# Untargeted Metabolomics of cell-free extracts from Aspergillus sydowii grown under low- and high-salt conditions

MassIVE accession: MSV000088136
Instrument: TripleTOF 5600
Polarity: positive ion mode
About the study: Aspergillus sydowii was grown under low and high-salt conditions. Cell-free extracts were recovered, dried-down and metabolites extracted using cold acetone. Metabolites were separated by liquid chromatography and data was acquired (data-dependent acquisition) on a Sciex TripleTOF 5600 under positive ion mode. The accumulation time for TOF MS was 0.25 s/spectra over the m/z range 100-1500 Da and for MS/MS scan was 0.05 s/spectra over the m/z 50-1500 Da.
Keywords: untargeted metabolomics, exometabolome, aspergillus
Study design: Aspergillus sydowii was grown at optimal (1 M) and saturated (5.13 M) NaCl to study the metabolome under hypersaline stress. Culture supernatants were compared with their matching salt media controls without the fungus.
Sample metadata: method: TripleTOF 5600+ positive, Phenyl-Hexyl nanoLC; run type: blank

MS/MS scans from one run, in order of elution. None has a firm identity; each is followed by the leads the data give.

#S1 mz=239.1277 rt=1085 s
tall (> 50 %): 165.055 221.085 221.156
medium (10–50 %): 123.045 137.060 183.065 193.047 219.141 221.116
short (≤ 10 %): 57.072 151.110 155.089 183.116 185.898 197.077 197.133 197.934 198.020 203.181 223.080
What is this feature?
Ion formula probably C13H19O4+. This ion alone may not settle the call.

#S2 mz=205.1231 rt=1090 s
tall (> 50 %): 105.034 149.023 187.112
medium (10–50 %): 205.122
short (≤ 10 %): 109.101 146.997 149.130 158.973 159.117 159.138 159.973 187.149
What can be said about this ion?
Ion formula probably C13H17O2+.
Peaks:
  105.034 = C7H5O+
  109.101 = C8H13+ (C5H4O2 lost)
  159.117 = C12H15+ (CH2O2 lost)
  187.112 = C13H15O+ (H2O lost)
  205.122 = C13H17O2+ (precursor)

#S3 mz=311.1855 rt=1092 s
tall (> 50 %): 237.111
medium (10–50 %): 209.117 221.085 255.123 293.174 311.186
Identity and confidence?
Ion formula probably C17H27O5+. The call may need more than this one scan.

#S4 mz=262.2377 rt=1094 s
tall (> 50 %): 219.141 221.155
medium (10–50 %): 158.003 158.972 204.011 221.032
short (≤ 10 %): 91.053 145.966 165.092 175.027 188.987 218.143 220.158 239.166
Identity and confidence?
Ion formula probably C14H32NO3+. This ion alone may not settle the call. Much of the strong signal is not assigned to this ion.

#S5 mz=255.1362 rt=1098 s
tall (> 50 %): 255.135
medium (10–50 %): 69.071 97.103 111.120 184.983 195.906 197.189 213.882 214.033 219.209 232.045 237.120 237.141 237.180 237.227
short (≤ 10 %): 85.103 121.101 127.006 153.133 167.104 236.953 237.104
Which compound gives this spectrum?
Fragments with one fitting formula: 85.103 C6H13+, 69.071 C5H9+. No confident formula. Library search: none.

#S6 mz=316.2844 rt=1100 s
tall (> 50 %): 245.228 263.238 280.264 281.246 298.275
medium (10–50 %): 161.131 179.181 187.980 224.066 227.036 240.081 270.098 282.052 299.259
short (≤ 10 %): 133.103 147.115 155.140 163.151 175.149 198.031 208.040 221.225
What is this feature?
Ion formula probably C18H38NO3+. A better scan would help confirm this.
Peaks:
  133.103 = C10H13+
  245.228 = C18H29+ (H9NO3 lost)
  263.238 = C18H31O+ (2 H2O + NH3 lost)
  280.264 = C18H34NO+ (2 H2O lost)
  298.275 = C18H36NO2+ (H2O lost)
  299.259 = C18H35O3+ (NH3 lost)
Possible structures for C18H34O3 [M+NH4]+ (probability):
  FA 18:1+1O, CCCCCCCCC1OC1CCCCCCCC(=O)O 19%
  rosaprostol, CCCCCCC1CCC(O)C1CCCCCCC(=O)O 3%
  none of these 78%

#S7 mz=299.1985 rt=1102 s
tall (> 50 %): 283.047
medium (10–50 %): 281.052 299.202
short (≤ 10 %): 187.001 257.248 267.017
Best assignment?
Ion formula probably C20H27O2+. A better scan would help confirm this. Much of the strong signal is not assigned to this ion.

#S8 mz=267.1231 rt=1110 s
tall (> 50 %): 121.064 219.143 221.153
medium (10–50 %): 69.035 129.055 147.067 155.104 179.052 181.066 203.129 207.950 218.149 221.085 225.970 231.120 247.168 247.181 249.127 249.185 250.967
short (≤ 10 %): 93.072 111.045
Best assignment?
The ion is C14H19O5+. A better scan would help confirm this.

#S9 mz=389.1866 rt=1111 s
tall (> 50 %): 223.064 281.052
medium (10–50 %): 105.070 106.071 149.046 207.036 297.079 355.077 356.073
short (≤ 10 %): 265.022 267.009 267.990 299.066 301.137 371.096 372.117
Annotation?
Ion formula probably C22H27O6+. The selected precursor is its M+2 isotope peak.

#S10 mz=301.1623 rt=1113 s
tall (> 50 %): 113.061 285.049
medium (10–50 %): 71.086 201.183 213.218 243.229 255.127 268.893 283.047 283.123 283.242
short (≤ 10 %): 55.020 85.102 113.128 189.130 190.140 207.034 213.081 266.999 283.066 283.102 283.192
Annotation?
Fragments with one fitting formula: 85.102 C6H13+, 71.086 C5H11+. No confident formula. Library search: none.

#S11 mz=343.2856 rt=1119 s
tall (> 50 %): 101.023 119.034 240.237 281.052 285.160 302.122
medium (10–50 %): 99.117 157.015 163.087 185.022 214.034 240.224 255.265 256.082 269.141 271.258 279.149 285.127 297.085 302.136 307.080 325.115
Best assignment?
Ion formula probably C20H39O4+. Much of the strong signal is not assigned to this ion.

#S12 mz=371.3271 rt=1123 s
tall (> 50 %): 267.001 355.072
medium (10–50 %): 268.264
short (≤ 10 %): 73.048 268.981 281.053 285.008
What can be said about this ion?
Likely siloxane background ion.

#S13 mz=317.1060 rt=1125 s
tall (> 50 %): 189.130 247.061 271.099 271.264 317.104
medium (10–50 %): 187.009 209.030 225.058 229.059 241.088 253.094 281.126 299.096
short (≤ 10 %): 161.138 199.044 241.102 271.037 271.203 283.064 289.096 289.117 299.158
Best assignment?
Precursor loses H2O to 299.096, CH2O2 to 271.099. No confident formula. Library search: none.

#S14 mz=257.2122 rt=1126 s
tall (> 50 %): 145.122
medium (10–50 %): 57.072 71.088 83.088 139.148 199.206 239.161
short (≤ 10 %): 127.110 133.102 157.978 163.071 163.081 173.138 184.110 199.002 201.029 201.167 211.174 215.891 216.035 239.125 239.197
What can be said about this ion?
C15H29O3+; most likely C15H28O3 as [M+H]+. No structure assigned.
Peaks:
  133.102 = C10H13+
  139.148 = C10H19+
  145.122 = C8H17O2+
  199.206 = C13H27O+ (C2H2O2 lost)

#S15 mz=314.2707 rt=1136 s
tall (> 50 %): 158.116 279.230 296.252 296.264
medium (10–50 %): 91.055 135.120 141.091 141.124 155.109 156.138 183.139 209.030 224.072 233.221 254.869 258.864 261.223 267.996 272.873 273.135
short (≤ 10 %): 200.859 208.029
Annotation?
Ion formula probably C18H36NO3+.

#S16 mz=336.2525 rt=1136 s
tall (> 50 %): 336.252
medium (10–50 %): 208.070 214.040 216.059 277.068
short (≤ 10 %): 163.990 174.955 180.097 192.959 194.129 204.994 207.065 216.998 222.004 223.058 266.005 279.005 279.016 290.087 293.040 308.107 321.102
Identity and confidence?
Ion formula probably C18H35NNaO3+. This ion alone may not settle the call.

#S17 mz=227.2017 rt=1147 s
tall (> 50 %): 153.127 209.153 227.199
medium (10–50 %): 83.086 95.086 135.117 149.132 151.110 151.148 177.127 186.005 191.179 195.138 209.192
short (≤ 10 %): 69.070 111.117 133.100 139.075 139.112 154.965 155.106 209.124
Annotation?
Precursor loses H2O to 209.192. Fragments with one fitting formula: 111.117 C8H15+, 95.086 C7H11+, 83.086 C6H11+, 69.070 C5H9+. No confident formula. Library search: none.

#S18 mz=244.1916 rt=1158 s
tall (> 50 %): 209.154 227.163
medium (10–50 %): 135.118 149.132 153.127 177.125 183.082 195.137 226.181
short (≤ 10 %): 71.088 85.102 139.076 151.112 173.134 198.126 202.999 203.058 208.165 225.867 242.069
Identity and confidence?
The ion is C13H26NO3+. This ion alone may not settle the call.
Peaks:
  85.102 = C6H13+
  135.118 = C10H15+
  151.112 = C10H15O+ (C3H11NO2 lost)
  153.127 = C10H17O+ (C3H9NO2 lost)
  173.134 = C13H17+ (H9NO3 lost)
  195.137 = C12H19O2+ (CH7NO lost)
  209.154 = C13H21O2+ (H2O + NH3 lost)
  226.181 = C13H24NO2+ (H2O lost)

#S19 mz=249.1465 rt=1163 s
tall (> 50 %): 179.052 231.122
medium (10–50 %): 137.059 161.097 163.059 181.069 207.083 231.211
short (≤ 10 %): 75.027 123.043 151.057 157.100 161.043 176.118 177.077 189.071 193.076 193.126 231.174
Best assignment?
The ion is C13H22NaO3+. This ion alone may not settle the call.

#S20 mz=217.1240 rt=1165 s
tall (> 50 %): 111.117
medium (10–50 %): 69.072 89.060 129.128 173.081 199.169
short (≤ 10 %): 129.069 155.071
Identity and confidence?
Fragments with one fitting formula: 111.117 C8H15+, 69.072 C5H9+. No confident formula. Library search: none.

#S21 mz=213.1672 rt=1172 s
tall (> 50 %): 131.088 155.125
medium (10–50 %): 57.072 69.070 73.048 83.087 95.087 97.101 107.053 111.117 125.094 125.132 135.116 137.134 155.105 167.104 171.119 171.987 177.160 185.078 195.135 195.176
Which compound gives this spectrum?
Precursor loses C3H6 to 171.119. Fragments with one fitting formula: 137.134 C10H17+, 125.132 C9H17+, 111.117 C8H15+, 97.101 C7H13+, 95.087 C7H11+, 83.087 C6H11+, 69.070 C5H9+. No confident formula. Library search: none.

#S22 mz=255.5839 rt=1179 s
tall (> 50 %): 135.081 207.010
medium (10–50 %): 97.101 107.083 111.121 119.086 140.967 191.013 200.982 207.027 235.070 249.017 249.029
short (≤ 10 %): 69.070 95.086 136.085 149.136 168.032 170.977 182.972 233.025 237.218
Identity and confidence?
No confident formula. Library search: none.
